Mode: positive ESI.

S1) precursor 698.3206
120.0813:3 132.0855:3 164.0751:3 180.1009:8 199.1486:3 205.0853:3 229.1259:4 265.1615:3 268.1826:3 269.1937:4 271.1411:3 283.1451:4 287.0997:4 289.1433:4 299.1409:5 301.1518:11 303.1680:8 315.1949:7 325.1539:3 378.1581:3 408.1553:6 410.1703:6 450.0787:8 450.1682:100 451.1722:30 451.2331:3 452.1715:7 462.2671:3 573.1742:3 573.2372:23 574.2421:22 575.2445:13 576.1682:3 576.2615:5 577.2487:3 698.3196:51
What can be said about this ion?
Ion C35H48N5O8S+, likely [M+H]+ of C35H47N5O8S; structure open. RT 2.2 min.
Candidates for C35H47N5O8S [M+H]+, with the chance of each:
- C=CC1=C(C)C(Cc2[nH]c(Cc3[nH]c(CC4NC(=O)C(CC)=C4C)c(C)c3CCC(=O)O)c(CCC(=O)NCCS(=O)(=O)O)c2C)NC1=O (in silico): 0.15
- none of these: 0.85
Peak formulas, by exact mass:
- 180.1009 = C10H14NO2+
- 303.1680 = C17H23N2O3+
- 315.1949 = C20H27O3+
- 450.1682 = C21H28N3O6S+
- 698.3196 = C35H48N5O8S+ precursor

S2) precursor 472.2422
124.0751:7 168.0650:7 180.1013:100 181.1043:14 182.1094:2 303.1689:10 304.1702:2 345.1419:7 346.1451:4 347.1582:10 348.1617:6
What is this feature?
Small ions: 168.0650 C8H10NO3+, 124.0751 C7H10NO+. No confident formula. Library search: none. RT 2.2 min.

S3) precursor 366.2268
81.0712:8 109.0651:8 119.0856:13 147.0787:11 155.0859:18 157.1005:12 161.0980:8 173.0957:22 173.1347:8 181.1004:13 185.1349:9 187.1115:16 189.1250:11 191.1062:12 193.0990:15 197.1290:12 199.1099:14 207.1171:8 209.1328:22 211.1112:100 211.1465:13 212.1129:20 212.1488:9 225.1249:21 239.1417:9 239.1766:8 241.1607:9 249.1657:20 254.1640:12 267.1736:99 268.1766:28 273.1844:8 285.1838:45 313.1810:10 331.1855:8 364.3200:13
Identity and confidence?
Ion C20H32NO5+, likely [M+NH4]+ of C20H28O5; structure open. RT 2.2 min.

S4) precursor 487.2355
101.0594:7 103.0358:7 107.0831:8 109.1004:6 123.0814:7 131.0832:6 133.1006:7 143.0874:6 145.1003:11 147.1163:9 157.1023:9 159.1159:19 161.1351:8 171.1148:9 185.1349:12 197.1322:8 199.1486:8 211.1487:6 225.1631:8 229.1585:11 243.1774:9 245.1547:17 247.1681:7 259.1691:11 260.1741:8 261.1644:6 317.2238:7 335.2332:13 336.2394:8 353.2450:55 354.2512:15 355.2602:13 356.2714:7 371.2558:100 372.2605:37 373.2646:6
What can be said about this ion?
Ion formula probably C24H39O8S+. A better scan would help confirm this. Much of the strong signal is not assigned to this ion. RT 2.3 min.

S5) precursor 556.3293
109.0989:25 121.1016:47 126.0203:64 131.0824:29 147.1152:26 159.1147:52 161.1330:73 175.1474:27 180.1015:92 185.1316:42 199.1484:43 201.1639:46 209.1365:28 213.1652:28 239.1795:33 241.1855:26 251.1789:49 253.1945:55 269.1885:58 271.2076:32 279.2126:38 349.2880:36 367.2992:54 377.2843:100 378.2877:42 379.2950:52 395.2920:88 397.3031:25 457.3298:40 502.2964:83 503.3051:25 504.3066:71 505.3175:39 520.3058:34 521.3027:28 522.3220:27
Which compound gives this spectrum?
Ion C29H50NO7S+, likely [M+H]+ of C29H49NO7S; structure open. Class: Steroids and steroid derivatives. RT 2.4 min.
Candidates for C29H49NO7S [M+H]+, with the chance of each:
- CC(=CCCC(C)C1CCC2C3C(O)C(O)C4CC(O)CCC4(C)C3CCC12C)C(=O)NCCS(=O)(=O)O (in silico): 0.07
- CC(CCCC(C)C1CCC2C3C(=O)CC4CC(O)CCC4(C)C3CC(O)C12C)C(=O)NCCS(=O)(=O)O (in silico): 0.03
- none of these: 0.90
Peak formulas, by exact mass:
- 121.1016 = C9H13+
- 147.1152 = C11H15+
- 175.1474 = C13H19+
- 180.1015 = C10H14NO2+
- 185.1316 = C14H17+
- 201.1639 = C15H21+
- 209.1365 = C9H21O5+
- 213.1652 = C13H25S+
- 239.1795 = C18H23+
- 251.1789 = C19H23+
- 253.1945 = C19H25+
- 269.1885 = C19H25O+
- 271.2076 = C16H31OS+
- 279.2126 = C18H31S+
- 349.2880 = C26H37+
- 377.2843 = C24H41OS+
- 395.2920 = C27H39O2+
- 457.3298 = C29H45O4+
- 502.2964 = C29H44NO4S+
- 503.3051 = C29H45NO4S+•
- 520.3058 = C29H46NO5S+

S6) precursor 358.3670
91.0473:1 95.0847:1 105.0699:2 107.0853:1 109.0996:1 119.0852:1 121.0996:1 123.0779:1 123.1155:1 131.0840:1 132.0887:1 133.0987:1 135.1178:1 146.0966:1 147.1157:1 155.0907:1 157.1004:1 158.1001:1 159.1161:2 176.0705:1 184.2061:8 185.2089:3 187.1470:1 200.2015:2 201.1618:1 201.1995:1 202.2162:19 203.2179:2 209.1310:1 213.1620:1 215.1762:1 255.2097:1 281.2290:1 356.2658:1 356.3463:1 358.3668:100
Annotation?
Ion formula C22H48NO2+; adduct and structure open. A better scan would help confirm this. RT 2.4 min.
Peak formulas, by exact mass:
- 95.0847 = C7H11+
- 123.1155 = C9H15+
- 184.2061 = C12H26N+
- 202.2162 = C12H28NO+
- 358.3668 = C22H48NO2+ precursor

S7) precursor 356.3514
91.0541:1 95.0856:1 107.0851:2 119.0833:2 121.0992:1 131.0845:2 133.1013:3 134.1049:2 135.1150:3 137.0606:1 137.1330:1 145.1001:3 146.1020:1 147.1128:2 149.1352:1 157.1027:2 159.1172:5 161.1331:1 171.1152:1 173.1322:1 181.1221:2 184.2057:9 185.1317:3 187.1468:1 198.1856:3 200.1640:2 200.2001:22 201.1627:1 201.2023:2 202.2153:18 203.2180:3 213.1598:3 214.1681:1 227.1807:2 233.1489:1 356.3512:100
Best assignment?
Ion formula C22H46NO2+; adduct and structure open. A better scan would help confirm this. RT 2.4 min.
Peak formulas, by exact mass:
- 91.0541 = C7H7+
- 95.0856 = C7H11+
- 107.0851 = C8H11+
- 133.1013 = C10H13+
- 184.2057 = C12H26N+
- 200.1640 = C11H22NO2+
- 200.2001 = C12H26NO+
- 202.2153 = C12H28NO+
- 356.3512 = C22H46NO2+ precursor

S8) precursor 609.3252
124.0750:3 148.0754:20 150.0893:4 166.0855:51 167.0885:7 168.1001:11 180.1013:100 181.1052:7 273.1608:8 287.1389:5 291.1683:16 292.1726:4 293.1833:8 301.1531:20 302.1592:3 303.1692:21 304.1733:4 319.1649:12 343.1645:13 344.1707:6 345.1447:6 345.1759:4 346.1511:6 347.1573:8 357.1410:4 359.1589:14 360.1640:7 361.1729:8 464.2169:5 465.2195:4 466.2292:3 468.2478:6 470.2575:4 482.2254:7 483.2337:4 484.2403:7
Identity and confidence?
Ion formula probably C33H45N4O7+. RT 2.4 min.
Candidates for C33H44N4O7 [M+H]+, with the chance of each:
- CCC1=C(C)C(Cc2[nH]c(Cc3[nH]c(CC4NC(=O)C(C)=C4CCO)c(C)c3CCC(=O)O)c(CCC(=O)O)c2C)NC1=O: 0.14
- none of these: 0.86
Peak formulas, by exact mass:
- 148.0754 = C9H10NO+
- 166.0855 = C9H12NO2+
- 168.1001 = C7H12N4O+•
- 180.1013 = C10H14NO2+
- 287.1389 = C16H19N2O3+
- 291.1683 = C16H23N2O3+
- 293.1833 = C16H25N2O3+
- 301.1531 = C17H21N2O3+
- 303.1692 = C17H23N2O3+
- 319.1649 = C17H23N2O4+
- 343.1645 = C19H23N2O4+
- 345.1759 = C14H25N4O6+
- 347.1573 = C18H23N2O5+
- 359.1589 = C19H23N2O5+
- 361.1729 = C19H25N2O5+
- 464.2169 = C26H30N3O5+
- 468.2478 = C26H34N3O5+
- 482.2254 = C26H32N3O6+
- 484.2403 = C26H34N3O6+

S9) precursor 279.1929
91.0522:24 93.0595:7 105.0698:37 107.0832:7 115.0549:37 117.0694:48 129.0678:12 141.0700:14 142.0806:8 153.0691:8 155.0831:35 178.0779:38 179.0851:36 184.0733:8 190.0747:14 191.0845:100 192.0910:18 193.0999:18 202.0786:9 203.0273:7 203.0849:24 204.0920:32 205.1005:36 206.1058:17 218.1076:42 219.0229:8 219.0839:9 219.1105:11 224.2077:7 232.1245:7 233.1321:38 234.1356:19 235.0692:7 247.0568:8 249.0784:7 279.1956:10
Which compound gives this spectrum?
No confident formula. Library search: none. RT 2.5 min.

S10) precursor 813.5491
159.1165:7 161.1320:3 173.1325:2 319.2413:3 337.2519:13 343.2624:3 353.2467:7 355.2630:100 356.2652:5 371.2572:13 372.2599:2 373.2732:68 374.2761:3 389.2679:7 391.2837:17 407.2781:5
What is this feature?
Ion formula probably C48H77O10+. A better scan would help confirm this. RT 2.5 min.
Candidates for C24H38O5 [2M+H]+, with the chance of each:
- CC(CCC(=O)O)C1CCC2C3C(O)C(=O)C4CC(O)CCC4(C)C3CCC12C: 0.10
- none of these: 0.90
Peak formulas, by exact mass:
- 159.1165 = C12H15+
- 337.2519 = C24H33O+
- 353.2467 = C24H33O2+
- 355.2630 = C24H35O2+
- 371.2572 = C24H35O3+
- 373.2732 = C24H37O3+
- 389.2679 = C24H37O4+
- 391.2837 = C24H39O4+
- 407.2781 = C24H39O5+

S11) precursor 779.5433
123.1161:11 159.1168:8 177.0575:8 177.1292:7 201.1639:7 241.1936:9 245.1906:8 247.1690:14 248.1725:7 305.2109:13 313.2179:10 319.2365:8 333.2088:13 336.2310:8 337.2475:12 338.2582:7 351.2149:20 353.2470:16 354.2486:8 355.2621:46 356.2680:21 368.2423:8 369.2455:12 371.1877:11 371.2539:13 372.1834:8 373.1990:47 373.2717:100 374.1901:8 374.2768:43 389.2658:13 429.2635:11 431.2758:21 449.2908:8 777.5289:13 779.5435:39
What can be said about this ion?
Small ions: 159.1168 C12H15+, 123.1161 C9H15+. No confident formula. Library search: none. RT 2.7 min.

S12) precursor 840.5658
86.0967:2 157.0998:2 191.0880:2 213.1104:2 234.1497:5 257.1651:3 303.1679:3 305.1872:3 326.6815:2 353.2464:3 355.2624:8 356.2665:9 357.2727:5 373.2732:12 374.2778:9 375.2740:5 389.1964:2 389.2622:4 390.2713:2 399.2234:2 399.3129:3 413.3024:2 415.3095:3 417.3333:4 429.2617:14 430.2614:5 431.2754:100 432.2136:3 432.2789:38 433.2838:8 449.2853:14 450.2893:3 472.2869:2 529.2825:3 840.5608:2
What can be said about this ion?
Ion formula C48H80NaO10+; adduct and structure open. What was isolated is the M+1 isotope of that ion. RT 2.7 min.

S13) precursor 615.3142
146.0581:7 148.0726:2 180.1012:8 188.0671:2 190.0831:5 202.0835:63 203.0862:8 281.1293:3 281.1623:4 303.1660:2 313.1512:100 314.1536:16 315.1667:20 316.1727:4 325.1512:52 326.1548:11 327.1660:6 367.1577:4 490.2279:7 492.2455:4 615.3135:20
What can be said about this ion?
Tentatively Urobilinogen, CCC1=C(C)C(Cc2[nH]c(Cc3[nH]c(CC4NC(=O)C(C)=C4CC)c(C)c3CCC(=O)O)c(CCC(=O)O)c2C)NC1=O (C33H44N4O6, [M+Na]+). Class: Tetrapyrroles and derivatives. RT 2.7 min.
Candidates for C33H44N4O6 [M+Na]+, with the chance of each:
- Urobilinogen, CCC1=C(C)C(Cc2[nH]c(Cc3[nH]c(CC4NC(=O)C(C)=C4CC)c(C)c3CCC(=O)O)c(CCC(=O)O)c2C)NC1=O: 0.57
- CCC1=C(C)C(Cc2[nH]c(Cc3[nH]c(CC4NC(=O)C(CC)=C4C)c(C)c3CCC(=O)O)c(CCC(=O)O)c2C)NC1=O: 0.16
- none of these: 0.27
Peak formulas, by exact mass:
- 180.1012 = C10H14NO2+
- 190.0831 = C9H13NNaO2+
- 202.0835 = C10H13NNaO2+
- 313.1512 = C16H22N2NaO3+
- 315.1667 = C16H24N2NaO3+
- 325.1512 = C17H22N2NaO3+
- 490.2279 = C26H33N3NaO5+
- 615.3135 = C33H44N4NaO6+ precursor

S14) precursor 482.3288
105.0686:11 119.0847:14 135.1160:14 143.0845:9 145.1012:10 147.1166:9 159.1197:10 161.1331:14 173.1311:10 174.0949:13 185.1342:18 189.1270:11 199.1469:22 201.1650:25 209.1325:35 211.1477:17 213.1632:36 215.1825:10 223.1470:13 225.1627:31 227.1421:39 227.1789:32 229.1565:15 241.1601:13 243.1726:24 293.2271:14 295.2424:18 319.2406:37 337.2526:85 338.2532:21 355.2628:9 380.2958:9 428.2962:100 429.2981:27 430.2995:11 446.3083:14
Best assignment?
Tentatively CSCCNC(=O)CCC(C)C1CCC2C3C(O)CC4CC(O)CCC4(C)C3CC(O)C12C (C27H47NO4S, [M+H]+). RT 2.7 min.
Candidates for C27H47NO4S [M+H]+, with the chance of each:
- CSCCNC(=O)CCC(C)C1CCC2C3C(O)CC4CC(O)CCC4(C)C3CC(O)C12C: 0.50
- CSCCNC(=O)CCC(C)C1CCC2C3C(O)C(O)C4CC(O)CCC4(C)C3CCC12C: 0.09
- none of these: 0.41
Peak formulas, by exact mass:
- 105.0686 = C8H9+
- 119.0847 = C9H11+
- 135.1160 = C10H15+
- 143.0845 = C11H11+
- 145.1012 = C11H13+
- 147.1166 = C11H15+
- 159.1197 = C9H19S+
- 173.1311 = C13H17+
- 185.1342 = C11H21S+
- 189.1270 = C13H17O+
- 199.1469 = C15H19+
- 209.1325 = C16H17+
- 211.1477 = C16H19+
- 213.1632 = C16H21+
- 215.1825 = C13H27S+
- 223.1470 = C17H19+
- 225.1627 = C17H21+
- 227.1421 = C16H19O+
- 227.1789 = C17H23+
- 229.1565 = C16H21O+
- 241.1601 = C14H25OS+
- 243.1726 = C17H23O+
- 293.2271 = C19H33S+
- 295.2424 = C19H35S+
- 319.2406 = C24H31+
- 355.2628 = C24H35O2+
- 380.2958 = C23H42NOS+
- 428.2962 = C27H42NOS+
- 446.3083 = C27H44NO2S+

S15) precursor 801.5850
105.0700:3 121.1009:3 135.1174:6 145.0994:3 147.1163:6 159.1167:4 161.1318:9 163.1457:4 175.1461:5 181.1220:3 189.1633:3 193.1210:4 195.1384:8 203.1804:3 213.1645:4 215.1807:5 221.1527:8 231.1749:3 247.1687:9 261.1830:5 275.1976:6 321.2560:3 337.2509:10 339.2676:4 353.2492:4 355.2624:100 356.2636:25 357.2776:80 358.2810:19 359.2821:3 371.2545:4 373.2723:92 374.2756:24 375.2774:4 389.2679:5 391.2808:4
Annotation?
Ion formula probably C48H81O9+. A better scan would help confirm this. RT 2.7 min.
Peak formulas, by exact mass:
- 147.1163 = C11H15+
- 159.1167 = C12H15+
- 161.1318 = C12H17+
- 221.1527 = C14H21O2+
- 247.1687 = C16H23O2+
- 261.1830 = C17H25O2+
- 337.2509 = C24H33O+
- 355.2624 = C24H35O2+
- 357.2776 = C24H37O2+
- 371.2545 = C24H35O3+
- 373.2723 = C24H37O3+
- 389.2679 = C24H37O4+

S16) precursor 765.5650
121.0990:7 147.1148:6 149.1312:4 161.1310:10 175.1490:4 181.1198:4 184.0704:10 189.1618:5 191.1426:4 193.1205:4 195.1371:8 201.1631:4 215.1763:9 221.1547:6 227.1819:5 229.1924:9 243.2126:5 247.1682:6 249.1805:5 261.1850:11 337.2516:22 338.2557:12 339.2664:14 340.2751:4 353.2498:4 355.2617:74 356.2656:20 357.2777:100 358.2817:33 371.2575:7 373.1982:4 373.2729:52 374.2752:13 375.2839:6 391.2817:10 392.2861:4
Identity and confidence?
Ion formula probably C48H77O7+. RT 2.9 min.
Peak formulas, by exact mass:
- 149.1312 = C11H17+
- 161.1310 = C12H17+
- 189.1618 = C14H21+
- 191.1426 = C13H19O+
- 195.1371 = C12H19O2+
- 247.1682 = C16H23O2+
- 261.1850 = C17H25O2+
- 337.2516 = C24H33O+
- 339.2664 = C24H35O+
- 355.2617 = C24H35O2+
- 357.2777 = C24H37O2+
- 371.2575 = C24H35O3+
- 373.1982 = C22H29O5+
- 373.2729 = C24H37O3+
- 391.2817 = C24H39O4+

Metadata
Source: Mus musculus
MS platform: impact
Study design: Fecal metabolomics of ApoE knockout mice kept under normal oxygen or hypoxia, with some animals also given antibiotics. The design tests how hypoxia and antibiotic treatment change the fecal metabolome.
Genotype: ApoE knockout
Material: feces
Dataset: ApoE-Knockout Mice Hypoxia Antibiotics
